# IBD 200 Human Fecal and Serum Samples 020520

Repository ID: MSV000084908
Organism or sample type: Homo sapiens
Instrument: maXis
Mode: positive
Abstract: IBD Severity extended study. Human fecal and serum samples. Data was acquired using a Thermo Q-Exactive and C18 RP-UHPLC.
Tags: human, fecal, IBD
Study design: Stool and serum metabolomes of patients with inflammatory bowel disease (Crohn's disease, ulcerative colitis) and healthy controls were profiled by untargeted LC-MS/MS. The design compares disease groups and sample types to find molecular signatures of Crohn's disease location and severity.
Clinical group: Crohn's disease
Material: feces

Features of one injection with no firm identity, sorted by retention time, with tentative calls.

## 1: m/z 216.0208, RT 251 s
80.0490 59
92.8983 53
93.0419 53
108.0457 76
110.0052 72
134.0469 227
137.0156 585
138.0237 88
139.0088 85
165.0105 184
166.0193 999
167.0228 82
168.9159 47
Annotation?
Reads as calcium adduct ion (CaC9H8N2O2+). (p = 0.63)

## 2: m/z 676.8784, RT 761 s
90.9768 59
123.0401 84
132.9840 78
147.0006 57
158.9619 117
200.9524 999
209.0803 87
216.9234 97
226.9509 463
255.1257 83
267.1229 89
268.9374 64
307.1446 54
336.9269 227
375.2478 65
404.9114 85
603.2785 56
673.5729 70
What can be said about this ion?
Reads as inorganic or metal-containing ion. (p = 0.80)

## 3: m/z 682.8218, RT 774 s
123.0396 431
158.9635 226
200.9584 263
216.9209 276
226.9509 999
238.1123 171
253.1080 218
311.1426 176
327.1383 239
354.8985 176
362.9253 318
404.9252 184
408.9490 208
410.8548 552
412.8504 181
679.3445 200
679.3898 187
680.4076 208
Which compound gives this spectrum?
Reads as inorganic or metal-containing ion. This scan alone may not settle the call. (p = 0.65)
